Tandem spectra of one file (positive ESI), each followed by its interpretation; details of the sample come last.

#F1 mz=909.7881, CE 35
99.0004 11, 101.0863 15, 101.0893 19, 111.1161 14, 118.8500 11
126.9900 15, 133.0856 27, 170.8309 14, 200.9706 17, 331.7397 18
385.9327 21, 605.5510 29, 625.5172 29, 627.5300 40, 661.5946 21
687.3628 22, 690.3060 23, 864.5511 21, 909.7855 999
Composition C57H106NaO6+; not identified further. This ion alone may not settle the call. The spectrum may be mixed. Retention time: 13.5 min.

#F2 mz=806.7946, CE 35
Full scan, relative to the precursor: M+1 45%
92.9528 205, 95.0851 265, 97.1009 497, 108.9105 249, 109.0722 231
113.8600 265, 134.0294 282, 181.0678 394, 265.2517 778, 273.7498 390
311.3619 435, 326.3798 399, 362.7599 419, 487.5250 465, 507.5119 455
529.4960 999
Small ions: 97.1009 C7H13+, 95.0851 C7H11+. Retention time: 13.5 min.

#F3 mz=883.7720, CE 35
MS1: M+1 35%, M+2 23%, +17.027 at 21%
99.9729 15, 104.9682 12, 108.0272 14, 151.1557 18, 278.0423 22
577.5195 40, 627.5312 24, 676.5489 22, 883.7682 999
Composition C55H104NaO6+; not identified further. This ion alone may not settle the call. Retention time: 13.5 min.

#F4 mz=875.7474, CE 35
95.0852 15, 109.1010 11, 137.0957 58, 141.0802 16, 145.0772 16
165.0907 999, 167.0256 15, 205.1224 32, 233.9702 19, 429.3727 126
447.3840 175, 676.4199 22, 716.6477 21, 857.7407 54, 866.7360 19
Small ions: 165.0907 C10H13O2+, 137.0957 C9H13O+. Retention time: 13.4 min.

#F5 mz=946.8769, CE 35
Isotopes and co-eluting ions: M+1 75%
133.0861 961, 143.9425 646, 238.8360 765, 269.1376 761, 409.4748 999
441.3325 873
Tentative composition C60H116NO6+. Retention time: 13.4 min.
Peak formulas, by exact mass: 269.1376 C14H21O5+ | 409.4748 C29H61+

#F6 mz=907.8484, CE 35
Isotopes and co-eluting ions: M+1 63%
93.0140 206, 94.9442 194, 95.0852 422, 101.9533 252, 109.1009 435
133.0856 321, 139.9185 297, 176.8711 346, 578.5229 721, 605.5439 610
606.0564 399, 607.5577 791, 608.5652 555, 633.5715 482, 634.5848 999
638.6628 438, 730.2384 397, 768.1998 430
Tentative composition C57H112NO6+. What was isolated is the M+1 isotope of that ion. Retention time: 13.5 min.

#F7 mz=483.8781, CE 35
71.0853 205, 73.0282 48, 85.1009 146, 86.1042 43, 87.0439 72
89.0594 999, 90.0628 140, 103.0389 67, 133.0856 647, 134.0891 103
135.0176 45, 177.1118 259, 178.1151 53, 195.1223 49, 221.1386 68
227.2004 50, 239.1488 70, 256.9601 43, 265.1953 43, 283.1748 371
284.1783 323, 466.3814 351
Small ions: 103.0389 C4H7O3+, 89.0594 C4H9O2+, 87.0439 C4H7O2+, 85.1009 C6H13+, 71.0853 C5H11+. Possible markers: 89.0594 (polyethylene glycol unit). The spectrum may be mixed. Retention time: 13.5 min.

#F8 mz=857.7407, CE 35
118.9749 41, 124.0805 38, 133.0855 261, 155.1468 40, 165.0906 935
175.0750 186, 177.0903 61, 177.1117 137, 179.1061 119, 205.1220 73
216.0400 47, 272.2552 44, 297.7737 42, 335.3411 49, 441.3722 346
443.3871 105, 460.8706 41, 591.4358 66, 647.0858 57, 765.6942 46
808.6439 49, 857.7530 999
Small ions: 165.0906 C10H13O2+. The spectrum may be mixed. Retention time: 13.5 min.

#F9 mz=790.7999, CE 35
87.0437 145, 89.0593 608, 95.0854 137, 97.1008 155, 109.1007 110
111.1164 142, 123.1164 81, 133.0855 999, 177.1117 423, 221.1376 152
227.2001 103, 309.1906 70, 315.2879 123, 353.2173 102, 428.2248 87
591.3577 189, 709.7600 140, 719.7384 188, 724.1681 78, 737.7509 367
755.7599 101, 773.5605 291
Tentative composition C52H104NO3+. The spectrum may be mixed. Retention time: 13.4 min.
Peak formulas, by exact mass: 87.0437 C4H7O2+ | 95.0854 C7H11+ | 97.1008 C7H13+ | 109.1007 C8H13+ | 111.1164 C8H15+ | 123.1164 C9H15+ | 227.2001 C14H27O2+ | 315.2879 C19H39O3+ | 719.7384 C52H95+ (H9NO3 lost) | 737.7509 C52H97O+ (2 H2O + NH3 lost) | 755.7599 C52H99O2+ (H2O + NH3 lost)

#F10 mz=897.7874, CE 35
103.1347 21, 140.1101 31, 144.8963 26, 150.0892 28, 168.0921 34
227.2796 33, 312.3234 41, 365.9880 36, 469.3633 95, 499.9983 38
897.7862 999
Composition C56H106NaO6+; not identified further. This ion alone may not settle the call. Retention time: 13.5 min.

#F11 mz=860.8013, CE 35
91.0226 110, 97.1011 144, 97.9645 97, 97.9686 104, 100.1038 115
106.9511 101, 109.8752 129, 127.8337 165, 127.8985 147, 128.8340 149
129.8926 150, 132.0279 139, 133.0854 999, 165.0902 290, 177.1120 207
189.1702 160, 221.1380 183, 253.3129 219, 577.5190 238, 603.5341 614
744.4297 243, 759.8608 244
Likely formula C55H102O5 ([M+NH4]+, ion C55H106NO5+). Likely class: Glycerolipids. This scan alone may not settle the call. Retention time: 13.5 min.
Peak formulas, by exact mass: 97.1011 C7H13+ | 165.0902 C10H13O2+ | 577.5190 C37H69O4+ | 603.5341 C39H71O4+

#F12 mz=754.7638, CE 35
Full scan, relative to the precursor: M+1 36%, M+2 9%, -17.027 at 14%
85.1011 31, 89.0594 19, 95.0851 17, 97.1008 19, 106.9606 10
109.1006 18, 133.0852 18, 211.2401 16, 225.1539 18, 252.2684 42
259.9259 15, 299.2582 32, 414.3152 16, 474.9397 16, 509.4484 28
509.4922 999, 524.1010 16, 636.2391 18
Candidate ion formulas, none certain: C48H100NO4+ (score 0.44, explains 40%). Retention time: 13.5 min.

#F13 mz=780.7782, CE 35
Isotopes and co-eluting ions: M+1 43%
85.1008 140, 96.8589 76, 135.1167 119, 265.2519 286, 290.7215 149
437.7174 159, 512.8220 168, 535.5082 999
Tentative composition C50H102NO4+. This scan alone may not settle the call. Much of the strong signal is not assigned to this ion. Retention time: 13.5 min.

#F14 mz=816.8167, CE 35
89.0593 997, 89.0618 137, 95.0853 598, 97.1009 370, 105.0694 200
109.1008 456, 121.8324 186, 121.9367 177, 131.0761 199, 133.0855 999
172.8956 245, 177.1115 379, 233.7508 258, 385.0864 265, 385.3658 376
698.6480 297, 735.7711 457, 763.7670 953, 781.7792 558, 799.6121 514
Mass differences fit H2O + NH3 to 781.7792. Small ions: 109.1008 C8H13+, 105.0694 C8H9+, 97.1009 C7H13+, 95.0853 C7H11+, 89.0593 C4H9O2+. Possible markers: 89.0593 (polyethylene glycol unit). The spectrum may be mixed. Retention time: 13.5 min.

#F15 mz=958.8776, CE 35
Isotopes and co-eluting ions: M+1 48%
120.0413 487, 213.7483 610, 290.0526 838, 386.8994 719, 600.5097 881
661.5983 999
Tentative composition C61H116NO6+. Likely class: Glycerolipids. Retention time: 13.5 min.
Peak formulas, by exact mass: 600.5097 C39H68O4+• | 661.5983 C42H79NO4+•

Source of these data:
Organism or sample type: Homo sapiens
MS platform: Obitrap ID-X Tribrid
Sample: clinical group: deceased body donor; method: reversed-phase C18, positive ESI, lipidomics; decomposition stage: Skeletonised; time: 219 days post-mortem; material: tibial bone
Data set: The “ForensOMICS” approach to forensic post-mortem interval estimation: combining metabolomics, lipidomics and proteomics for the analysis human skeletal remains
